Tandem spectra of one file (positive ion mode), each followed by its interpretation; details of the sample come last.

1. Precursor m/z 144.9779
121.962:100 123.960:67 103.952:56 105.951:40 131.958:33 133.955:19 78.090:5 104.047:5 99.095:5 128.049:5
Likely inorganic or metal-containing ion. Elutes at 840 s.

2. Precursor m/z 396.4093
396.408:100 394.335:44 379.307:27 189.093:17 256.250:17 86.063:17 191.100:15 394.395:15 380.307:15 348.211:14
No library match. No confident formula. Elutes at 611 s.

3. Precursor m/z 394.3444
394.345:100[precursor] 134.096:27[C9H12N+] 323.259:5[C23H33N+•] 322.251:4[C23H32N+ (loss of C5H12)] 135.099:3 379.311:2 282.224:2 106.066:2[C7H8N+] 133.100:1[C10H13+] 133.083:1
Tentatively DODPA, CC(C)(C)CC(C)(C)c1ccc(Nc2ccc(C(C)(C)CC(C)(C)C)cc2)cc1 (C28H43N, [M+H]+). Class: Benzene and substituted derivatives. This scan alone may not settle the call. Elutes at 592 s.
Possible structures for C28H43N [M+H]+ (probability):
  DODPA, CC(C)(C)CC(C)(C)c1ccc(Nc2ccc(C(C)(C)CC(C)(C)C)cc2)cc1: 0.64
  CCCCCC(C)(C)c1ccc(Nc2ccc(C(C)(C)CCCCC)cc2)cc1: 0.11
  CCC(C)(C)C(C)(C)c1ccc(Nc2ccc(C(C)(C)C(C)(C)CC)cc2)cc1: 0.04
  other: 0.21

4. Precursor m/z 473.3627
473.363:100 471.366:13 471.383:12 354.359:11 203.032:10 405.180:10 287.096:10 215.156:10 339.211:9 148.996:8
Best ion formula, uncertain: C30H49O4+. Elutes at 833 s.

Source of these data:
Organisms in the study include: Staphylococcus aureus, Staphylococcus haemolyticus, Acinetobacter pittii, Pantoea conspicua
Acquired on: maXis
Run details: method: C18 reversed phase, positive mode, maXis Impact; extract: 50% methanol; material: bacterial isolate extract
Data set: Metabolome vs Metagenome Project
